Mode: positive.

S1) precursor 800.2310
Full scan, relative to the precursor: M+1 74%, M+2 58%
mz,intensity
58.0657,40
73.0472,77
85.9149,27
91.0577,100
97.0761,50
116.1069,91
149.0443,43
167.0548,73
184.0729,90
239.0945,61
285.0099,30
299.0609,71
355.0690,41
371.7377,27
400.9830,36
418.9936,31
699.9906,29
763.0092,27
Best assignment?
By mass alone: 116.1069 C6H14NO+, 97.0761 C5H9N2+, 58.0657 C3H8N+. No formula scored well. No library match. RT 13.2 min. Energy setting: 30.

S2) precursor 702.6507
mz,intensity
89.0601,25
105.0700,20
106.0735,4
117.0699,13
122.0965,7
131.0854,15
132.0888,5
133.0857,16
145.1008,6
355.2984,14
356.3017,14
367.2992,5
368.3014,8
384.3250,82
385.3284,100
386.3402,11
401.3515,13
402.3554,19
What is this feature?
By mass alone: 133.0857 C6H13O3+, 131.0854 C10H11+, 122.0965 C8H12N+, 117.0699 C9H9+, 105.0700 C8H9+, 89.0601 C4H9O2+. Possible markers: 133.0857 (polyethylene glycol unit), 89.0601 (polyethylene glycol unit). No formula scored well. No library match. The spectrum may be mixed. RT 13.1 min. Energy setting: 30.

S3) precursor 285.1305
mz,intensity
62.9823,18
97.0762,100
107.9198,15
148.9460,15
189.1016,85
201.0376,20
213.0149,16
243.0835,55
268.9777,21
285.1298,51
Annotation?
Neutral losses: C3H6 to 243.0835. By mass alone: 97.0762 C5H9N2+. No formula scored well. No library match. RT 13.1 min. Energy setting: 30.

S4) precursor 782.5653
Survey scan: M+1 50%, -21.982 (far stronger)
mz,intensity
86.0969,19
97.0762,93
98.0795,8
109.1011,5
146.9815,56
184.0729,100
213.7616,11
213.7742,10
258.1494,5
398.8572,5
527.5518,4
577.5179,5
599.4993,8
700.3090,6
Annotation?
Tentative composition C42H82NNaO8P+. RT 13.2 min. Energy setting: 30.
Peak assignments: 86.0969 = C5H12N+; 109.1011 = C8H13+; 146.9815 = C2H5NaO4P+; 258.1494 = C16H20NO2+

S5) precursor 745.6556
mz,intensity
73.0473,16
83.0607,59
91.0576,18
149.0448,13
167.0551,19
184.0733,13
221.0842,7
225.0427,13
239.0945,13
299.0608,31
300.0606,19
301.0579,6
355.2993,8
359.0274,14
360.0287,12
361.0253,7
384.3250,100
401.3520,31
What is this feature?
By mass alone: 149.0448 C5H9O5+, 83.0607 C4H7N2+. No formula scored well. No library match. RT 13.1 min. Energy setting: 30.

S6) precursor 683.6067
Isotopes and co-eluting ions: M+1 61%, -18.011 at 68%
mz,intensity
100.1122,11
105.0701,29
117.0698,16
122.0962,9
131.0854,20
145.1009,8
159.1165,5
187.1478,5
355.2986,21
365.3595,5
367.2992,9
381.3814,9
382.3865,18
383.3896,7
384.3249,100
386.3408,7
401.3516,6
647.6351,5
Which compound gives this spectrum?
By mass alone: 159.1165 C12H15+, 145.1009 C11H13+, 131.0854 C10H11+, 122.0962 C8H12N+, 117.0698 C9H9+, 105.0701 C8H9+, 100.1122 C6H14N+. No formula scored well. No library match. RT 13.2 min. Energy setting: 30.

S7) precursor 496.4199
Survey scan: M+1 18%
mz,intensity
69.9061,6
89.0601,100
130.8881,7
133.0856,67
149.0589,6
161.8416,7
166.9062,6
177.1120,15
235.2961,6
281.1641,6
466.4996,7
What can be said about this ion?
[M+NH4]+ of C26H54O7; a weak lead is 3,6,9,12,15,18-Hexaoxadotriacontan-1-ol, CCCCCCCCCCCCCCOCCOCCOCCOCCOCCOCCO or something close to it. Likely class: Organooxygen compounds. RT 13.1 min. Energy setting: 30.
Chance of each structure for C26H54O7 [M+NH4]+: 0.28 3,6,9,12,15,18-Hexaoxadotriacontan-1-ol, CCCCCCCCCCCCCCOCCOCCOCCOCCOCCOCCO; 0.72 not listed
Peak assignments: 149.0589 = C9H9O2+

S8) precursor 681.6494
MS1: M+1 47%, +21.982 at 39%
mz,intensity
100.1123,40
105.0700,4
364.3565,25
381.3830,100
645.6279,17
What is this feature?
Ion formula C42H85N2O4+; adduct and structure open. RT 13.2 min. Energy setting: 30.

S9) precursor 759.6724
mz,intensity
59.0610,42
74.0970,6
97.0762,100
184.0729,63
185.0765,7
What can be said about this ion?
By mass alone: 97.0762 C5H9N2+, 74.0970 C4H12N+. No formula scored well. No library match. The spectrum may be mixed. RT 13.1 min. Energy setting: 30.

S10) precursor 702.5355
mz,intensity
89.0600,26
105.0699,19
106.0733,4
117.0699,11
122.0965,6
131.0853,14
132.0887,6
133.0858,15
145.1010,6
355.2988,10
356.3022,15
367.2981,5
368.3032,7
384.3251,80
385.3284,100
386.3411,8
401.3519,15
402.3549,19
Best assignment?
Tentative composition C35H76NO12+. This spectrum alone may not be enough to confirm it. The spectrum may be mixed. RT 13.1 min. Energy setting: 30.

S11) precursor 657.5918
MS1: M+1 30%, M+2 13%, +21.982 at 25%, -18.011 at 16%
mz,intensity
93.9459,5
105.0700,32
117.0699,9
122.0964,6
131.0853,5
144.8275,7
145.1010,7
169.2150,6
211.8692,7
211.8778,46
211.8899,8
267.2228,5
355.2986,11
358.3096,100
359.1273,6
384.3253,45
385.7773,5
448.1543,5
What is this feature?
Tentative composition C42H77N2O3+. RT 13.2 min. Energy setting: 30.

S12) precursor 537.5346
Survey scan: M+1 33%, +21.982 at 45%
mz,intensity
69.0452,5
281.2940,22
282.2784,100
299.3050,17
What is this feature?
Likely N-[2-(hexadecanoylamino)ethyl]hexadecanamide, CCCCCCCCCCCCCCCC(=O)NCCNC(=O)CCCCCCCCCCCCCCC or a close isomer (C34H68N2O2, [M+H]+). Likely class: Fatty Acyls. RT 13.1 min. Energy setting: 30.
Chance of each structure for C34H68N2O2 [M+H]+: 0.72 N-[2-(hexadecanoylamino)ethyl]hexadecanamide, CCCCCCCCCCCCCCCC(=O)NCCNC(=O)CCCCCCCCCCCCCCC; 0.04 2-hexyl-N-[2-(2-hexyldecanoylamino)ethyl]decanamide, CCCCCCCCC(CCCCCC)C(=O)NCCNC(=O)C(CCCCCC)CCCCCCCC; 0.24 not listed
Peak assignments: 69.0452 = C3H5N2+; 282.2784 = C18H36NO+

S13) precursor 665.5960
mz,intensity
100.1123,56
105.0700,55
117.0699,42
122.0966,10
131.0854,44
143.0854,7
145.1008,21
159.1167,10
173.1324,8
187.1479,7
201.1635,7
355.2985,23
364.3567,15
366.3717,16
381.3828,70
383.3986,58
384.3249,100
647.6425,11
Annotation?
By mass alone: 173.1324 C13H17+, 159.1167 C12H15+, 143.0854 C11H11+, 131.0854 C10H11+, 122.0966 C8H12N+, 117.0699 C9H9+, 105.0700 C8H9+, 100.1123 C6H14N+. No formula scored well. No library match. The spectrum may be mixed. RT 13.1 min. Energy setting: 30.

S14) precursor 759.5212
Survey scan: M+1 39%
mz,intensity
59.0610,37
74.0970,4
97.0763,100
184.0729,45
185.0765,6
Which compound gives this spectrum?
Likely siloxane background ion. A better scan would help confirm this. RT 13.1 min. Energy setting: 30.

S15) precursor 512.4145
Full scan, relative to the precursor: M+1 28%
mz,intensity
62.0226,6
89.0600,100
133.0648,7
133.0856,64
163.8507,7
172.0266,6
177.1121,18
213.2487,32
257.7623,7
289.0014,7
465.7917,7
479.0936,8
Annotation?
[M+NH4]+ of C26H54O8; a weak lead is Dodecylheptaglycol, CCCCCCCCCCCCOCCOCCOCCOCCOCCOCCOCCO or something close to it. Likely class: Organooxygen compounds. RT 13.1 min. Energy setting: 30.
Chance of each structure for C26H54O8 [M+NH4]+: 0.33 Dodecylheptaglycol, CCCCCCCCCCCCOCCOCCOCCOCCOCCOCCOCCO; 0.67 not listed
Peak assignments: 89.0600 = C4H9O2+; 133.0648 = C9H9O+; 133.0856 = C6H13O3+; 177.1121 = C8H17O4+

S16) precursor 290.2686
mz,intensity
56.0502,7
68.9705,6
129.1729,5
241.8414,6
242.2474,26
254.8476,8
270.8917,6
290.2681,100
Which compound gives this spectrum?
Tentative composition C16H36NO3+. RT 13.1 min. Energy setting: 30.
Chance of each structure for C16H32O3 [M+NH4]+: 0.14 16-hydroxypalmitic acid, O=C(O)CCCCCCCCCCCCCCCO; 0.86 not listed
Peak assignments: 56.0502 = C3H6N+; 242.2474 = C15H32NO+ (CH4O2 lost); 290.2681 = C16H36NO3+ (precursor)

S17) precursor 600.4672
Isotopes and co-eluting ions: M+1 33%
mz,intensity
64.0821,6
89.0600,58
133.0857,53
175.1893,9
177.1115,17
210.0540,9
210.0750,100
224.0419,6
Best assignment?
Ion formula C30H66NO10+; adduct and structure open. Likely class: Organooxygen compounds. A better scan would help confirm this. RT 13.1 min. Energy setting: 30.
Peak assignments: 89.0600 = C4H9O2+; 133.0857 = C6H13O3+; 177.1115 = C8H17O4+

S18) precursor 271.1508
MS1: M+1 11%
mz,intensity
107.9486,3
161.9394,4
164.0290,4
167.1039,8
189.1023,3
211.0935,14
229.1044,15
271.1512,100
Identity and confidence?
Neutral losses: C3H6 to 229.1044. No formula scored well. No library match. RT 13.2 min. Energy setting: 30.

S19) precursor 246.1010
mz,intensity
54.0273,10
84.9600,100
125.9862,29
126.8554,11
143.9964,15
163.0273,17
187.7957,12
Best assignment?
Probably not a sample metabolite as such: calcium adduct ion, CaC9H20NO4+. RT 13.2 min. Energy setting: 30.

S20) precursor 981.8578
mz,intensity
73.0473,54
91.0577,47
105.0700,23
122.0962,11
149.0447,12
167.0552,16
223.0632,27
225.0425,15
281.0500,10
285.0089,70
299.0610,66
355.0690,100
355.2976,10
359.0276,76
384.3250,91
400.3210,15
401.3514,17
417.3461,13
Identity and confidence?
By mass alone: 149.0447 C5H9O5+, 122.0962 C8H12N+, 105.0700 C8H9+. No formula scored well. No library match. The spectrum may be mixed. RT 13.2 min. Energy setting: 30.

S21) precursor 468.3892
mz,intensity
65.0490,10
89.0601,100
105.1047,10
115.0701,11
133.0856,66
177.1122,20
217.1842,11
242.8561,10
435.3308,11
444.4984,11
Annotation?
Tentative composition C24H54NO7+. This spectrum alone may not be enough to confirm it. RT 13.1 min. Energy setting: 30.
Chance of each structure for C24H50O7 [M+NH4]+: 0.11 CCCCCCCCCCOCC(C)OCC(C)OCCOCCOCCOCCO (in silico); 0.89 not listed

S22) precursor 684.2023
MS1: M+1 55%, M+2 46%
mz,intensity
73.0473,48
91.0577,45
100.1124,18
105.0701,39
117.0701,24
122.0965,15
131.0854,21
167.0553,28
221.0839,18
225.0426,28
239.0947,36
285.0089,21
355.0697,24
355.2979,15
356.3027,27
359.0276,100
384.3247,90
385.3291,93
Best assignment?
By mass alone: 131.0854 C10H11+, 122.0965 C8H12N+, 117.0701 C9H9+, 105.0701 C8H9+, 100.1124 C6H14N+. No formula scored well. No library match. RT 13.1 min. Energy setting: 30.

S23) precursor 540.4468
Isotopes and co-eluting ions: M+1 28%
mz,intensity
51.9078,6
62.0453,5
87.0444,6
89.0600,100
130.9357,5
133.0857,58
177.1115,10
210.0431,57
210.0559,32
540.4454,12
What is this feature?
[M+NH4]+ of C28H58O8; a weak lead is CCCCCCCCCCCCCCOCCOCCOCCOCCOCCOCCOCCO or something close to it. RT 13.1 min. Energy setting: 30.
Chance of each structure for C28H58O8 [M+NH4]+: 0.33 CCCCCCCCCCCCCCOCCOCCOCCOCCOCCOCCOCCO; 0.67 not listed
Peak assignments: 87.0444 = C4H7O2+; 540.4454 = C28H62NO8+ (precursor)

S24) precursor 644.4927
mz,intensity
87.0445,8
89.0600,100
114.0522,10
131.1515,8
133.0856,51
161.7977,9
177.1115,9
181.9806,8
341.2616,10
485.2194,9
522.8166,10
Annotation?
Likely formula C32H66O11 ([M+NH4]+, ion C32H70NO11+). RT 13.2 min. Energy setting: 30.
Chance of each structure for C32H66O11 [M+NH4]+: 0.20 CCCCCCCCCCCCOCCOCCOCCOCCOCCOCCOCCOCCOCCOCCO; 0.06 CC(C)CC(C)CC(CC(C)C)OCCOCCOCCOCCOCCOCCOCCOCCOCCOCCO; 0.04 CCCCCCCCCCC(C)OCCOCCOCCOCCOCCOCCOCCOCCOCCOCCO (in silico); 0.70 not listed
Peak assignments: 87.0445 = C4H7O2+; 89.0600 = C4H9O2+; 133.0856 = C6H13O3+; 177.1115 = C8H17O4+

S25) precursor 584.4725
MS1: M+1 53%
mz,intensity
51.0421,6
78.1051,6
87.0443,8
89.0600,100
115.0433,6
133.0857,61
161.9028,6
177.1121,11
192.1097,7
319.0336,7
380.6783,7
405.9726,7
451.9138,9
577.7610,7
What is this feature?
[M+NH4]+ of C30H62O9; a weak lead is CCCCCCCCCCCCCCOCCOCCOCCOCCOCCOCCOCCOCCO or something close to it. Likely class: Organooxygen compounds. RT 13.2 min. Energy setting: 30.
Chance of each structure for C30H62O9 [M+NH4]+: 0.44 CCCCCCCCCCCCCCOCCOCCOCCOCCOCCOCCOCCOCCO; 0.56 not listed
Peak assignments: 87.0443 = C4H7O2+; 89.0600 = C4H9O2+; 133.0857 = C6H13O3+; 177.1121 = C8H17O4+

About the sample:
Acquired on: Thermo Q Exactive HF-X Orbitrap
Preparation in this study: Plasma fractionated by FPLC (Superose 6); lipids extracted with MTBE/methanol/water with SPLASH internal standard; reversed-phase C30 LC-MS, Q Exactive HF-X, polarity switching, 200-1400 m/z.
Study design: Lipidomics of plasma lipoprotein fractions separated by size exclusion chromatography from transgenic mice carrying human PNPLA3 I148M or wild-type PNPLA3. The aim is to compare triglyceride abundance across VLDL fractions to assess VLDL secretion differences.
Method: reversed phase C30, polarity switching
Run type: pooled QC
Run details: material: Blood (plasma); sec fraction: QC Pool
Data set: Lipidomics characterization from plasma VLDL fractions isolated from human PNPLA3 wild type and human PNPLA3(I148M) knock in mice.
